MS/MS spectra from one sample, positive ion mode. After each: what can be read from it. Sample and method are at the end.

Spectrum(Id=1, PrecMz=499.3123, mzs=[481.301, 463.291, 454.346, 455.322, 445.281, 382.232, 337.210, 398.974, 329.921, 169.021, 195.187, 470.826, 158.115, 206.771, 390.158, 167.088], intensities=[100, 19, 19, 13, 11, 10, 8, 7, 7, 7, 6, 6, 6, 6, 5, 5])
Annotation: Mass differences fit H2O to 481.301, 2 H2O to 463.291, CO2 to 455.322, 3 H2O to 445.281. Formula candidates: C24H43N4O7+, score 0.25. Observed at 2487 s.

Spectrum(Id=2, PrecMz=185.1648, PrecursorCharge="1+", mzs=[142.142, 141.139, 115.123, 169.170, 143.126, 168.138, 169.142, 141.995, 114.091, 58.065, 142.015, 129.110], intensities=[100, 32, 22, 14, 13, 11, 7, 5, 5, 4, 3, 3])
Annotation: Ion formula C10H21N2O+; adduct and structure open. Some main peaks are unassigned, so the spectrum may be mixed. Observed at 2350 s.

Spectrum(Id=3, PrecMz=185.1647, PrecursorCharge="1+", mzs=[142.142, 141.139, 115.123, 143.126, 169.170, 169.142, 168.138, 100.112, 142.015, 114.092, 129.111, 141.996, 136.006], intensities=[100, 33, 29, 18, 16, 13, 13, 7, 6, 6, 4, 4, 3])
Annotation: Ion formula C10H21N2O+; adduct and structure open. Some main peaks are unassigned, so the spectrum may be mixed. Observed at 2239 s.

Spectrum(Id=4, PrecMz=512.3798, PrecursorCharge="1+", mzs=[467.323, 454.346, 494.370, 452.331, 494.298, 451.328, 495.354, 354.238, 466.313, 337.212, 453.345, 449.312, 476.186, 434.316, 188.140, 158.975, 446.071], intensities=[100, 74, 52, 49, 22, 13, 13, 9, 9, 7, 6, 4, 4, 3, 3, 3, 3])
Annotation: Best ion formula, uncertain: C26H50N5O5+. This scan alone may not settle the call. Estimated probability 0.78. Observed at 2475 s.
Annotated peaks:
495.354 C26H47N4O5+ (NH3 lost)
494.370 C26H48N5O4+ (H2O lost)
467.323 C24H43N4O5+ (C2H7N lost)
453.345 C24H45N4O4+ (C2H5NO lost)
451.328 C24H43N4O4+ (C2H7NO lost)
449.312 C24H41N4O4+ (C2H9NO lost)
354.238 C18H32N3O4+
337.212 C18H29N2O4+

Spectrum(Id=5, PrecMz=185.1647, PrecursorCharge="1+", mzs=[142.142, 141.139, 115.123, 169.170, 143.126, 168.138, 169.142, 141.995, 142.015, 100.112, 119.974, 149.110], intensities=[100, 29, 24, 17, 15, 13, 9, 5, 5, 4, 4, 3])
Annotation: Ion formula C10H21N2O+; adduct and structure open. Some main peaks are unassigned, so the spectrum may be mixed. Observed at 2203 s.

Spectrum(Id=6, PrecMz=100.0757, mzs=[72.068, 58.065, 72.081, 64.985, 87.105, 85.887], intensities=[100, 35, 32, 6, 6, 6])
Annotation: Ion formula C5H10NO+; adduct and structure open. Some main peaks are unassigned, so the spectrum may be mixed. Observed at 2270 s.

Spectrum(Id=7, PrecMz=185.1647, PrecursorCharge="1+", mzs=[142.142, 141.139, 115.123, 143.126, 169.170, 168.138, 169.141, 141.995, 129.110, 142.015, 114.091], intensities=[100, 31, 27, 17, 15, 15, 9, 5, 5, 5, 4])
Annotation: Ion formula C10H21N2O+; adduct and structure open. Some main peaks are unassigned, so the spectrum may be mixed. Observed at 2385 s.

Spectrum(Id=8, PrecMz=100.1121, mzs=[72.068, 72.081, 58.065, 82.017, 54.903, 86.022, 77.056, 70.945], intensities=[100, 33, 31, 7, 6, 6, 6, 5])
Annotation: C6H14N+; most likely C6H13N as [M+H]+. No structure assigned. Some main peaks are unassigned, so the spectrum may be mixed. Observed at 2463 s.

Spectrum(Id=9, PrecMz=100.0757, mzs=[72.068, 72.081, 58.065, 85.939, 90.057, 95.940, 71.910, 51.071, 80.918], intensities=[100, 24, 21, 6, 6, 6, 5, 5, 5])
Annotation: Ion formula C5H10NO+; adduct and structure open. Some main peaks are unassigned, so the spectrum may be mixed. Observed at 2167 s.

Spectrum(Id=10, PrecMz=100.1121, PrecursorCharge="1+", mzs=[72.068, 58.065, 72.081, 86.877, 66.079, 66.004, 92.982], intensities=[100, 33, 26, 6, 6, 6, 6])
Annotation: C6H14N+; most likely C6H13N as [M+H]+. No structure assigned. Some main peaks are unassigned, so the spectrum may be mixed. Observed at 2179 s.

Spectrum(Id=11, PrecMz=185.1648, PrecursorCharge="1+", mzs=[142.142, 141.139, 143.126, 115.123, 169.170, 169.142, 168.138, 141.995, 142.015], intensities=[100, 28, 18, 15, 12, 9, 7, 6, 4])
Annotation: Ion formula C10H21N2O+; adduct and structure open. Some main peaks are unassigned, so the spectrum may be mixed. Observed at 2439 s.

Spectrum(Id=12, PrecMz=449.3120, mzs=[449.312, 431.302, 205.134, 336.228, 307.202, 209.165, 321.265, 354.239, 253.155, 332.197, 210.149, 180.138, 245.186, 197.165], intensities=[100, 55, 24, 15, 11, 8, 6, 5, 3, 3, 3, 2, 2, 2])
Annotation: Best ion formula, uncertain: C24H41N4O4+. Estimated probability 0.87. Observed at 2486 s.
Annotated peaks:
449.312 C24H41N4O4+ (precursor)
431.302 C24H39N4O3+ (H2O lost)
354.239 C18H32N3O4+ (C6H9N lost)
336.228 C18H30N3O3+
332.197 C18H26N3O3+
321.265 C18H33N4O+
307.202 C17H27N2O3+
253.155 C13H21N2O3+
245.186 C12H25N2O3+
210.149 C12H20NO2+
209.165 C12H21N2O+
205.134 C12H17N2O+
180.138 C11H18NO+

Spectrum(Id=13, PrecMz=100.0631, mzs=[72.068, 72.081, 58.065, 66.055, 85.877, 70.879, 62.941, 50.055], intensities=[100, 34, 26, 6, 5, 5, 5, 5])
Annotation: Mass differences fit CO to 72.068. By mass alone: 58.065 C3H8N+. Observed at 2425 s.

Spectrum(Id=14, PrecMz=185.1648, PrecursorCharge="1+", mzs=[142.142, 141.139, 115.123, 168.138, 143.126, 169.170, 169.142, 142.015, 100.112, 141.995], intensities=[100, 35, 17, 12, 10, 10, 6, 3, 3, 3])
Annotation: Ion formula C10H21N2O+; adduct and structure open. Some main peaks are unassigned, so the spectrum may be mixed. Observed at 2283 s.

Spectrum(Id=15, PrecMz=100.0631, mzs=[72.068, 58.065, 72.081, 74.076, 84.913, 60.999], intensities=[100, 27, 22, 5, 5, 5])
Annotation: Mass differences fit CO to 72.068. By mass alone: 58.065 C3H8N+. Observed at 2243 s.

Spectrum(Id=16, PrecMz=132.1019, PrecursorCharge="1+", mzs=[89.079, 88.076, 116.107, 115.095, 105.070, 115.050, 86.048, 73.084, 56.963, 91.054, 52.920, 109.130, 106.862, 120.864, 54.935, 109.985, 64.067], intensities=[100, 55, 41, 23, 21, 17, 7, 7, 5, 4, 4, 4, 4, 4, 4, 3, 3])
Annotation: C6H14NO2+; most likely C6H13NO2 as [M+H]+. No structure assigned. Some main peaks are unassigned, so the spectrum may be mixed. Observed at 2401 s.

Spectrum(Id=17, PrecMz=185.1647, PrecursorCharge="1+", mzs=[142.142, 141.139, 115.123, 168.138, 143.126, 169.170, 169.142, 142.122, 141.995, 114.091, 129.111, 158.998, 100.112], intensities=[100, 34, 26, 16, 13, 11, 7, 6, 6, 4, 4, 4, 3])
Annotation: Ion formula C10H21N2O+; adduct and structure open. Some main peaks are unassigned, so the spectrum may be mixed. Observed at 2319 s.

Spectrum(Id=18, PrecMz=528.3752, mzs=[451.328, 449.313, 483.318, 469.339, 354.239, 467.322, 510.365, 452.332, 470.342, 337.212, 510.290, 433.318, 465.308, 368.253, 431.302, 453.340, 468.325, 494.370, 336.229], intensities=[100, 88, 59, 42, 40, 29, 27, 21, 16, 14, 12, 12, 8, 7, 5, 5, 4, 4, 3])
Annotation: Mass differences fit H2O to 510.365, C2H7N to 483.318. Observed at 2493 s.

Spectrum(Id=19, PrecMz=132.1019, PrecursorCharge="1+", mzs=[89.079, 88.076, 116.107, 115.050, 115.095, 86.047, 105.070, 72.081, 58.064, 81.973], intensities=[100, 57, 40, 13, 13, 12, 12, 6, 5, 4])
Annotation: C6H14NO2+; most likely C6H13NO2 as [M+H]+. No structure assigned. Some main peaks are unassigned, so the spectrum may be mixed. Observed at 2433 s.

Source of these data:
Source given for the study: environmental samples
MS platform: LTQ Orbitrap Velos Pro
Health: hydraulic fracturing unimpacted
Time: day 28
Material: stream water
Microcosm type: abiotic
Treatment: DBNPA biocide
Setting: West Elk stream
Dataset: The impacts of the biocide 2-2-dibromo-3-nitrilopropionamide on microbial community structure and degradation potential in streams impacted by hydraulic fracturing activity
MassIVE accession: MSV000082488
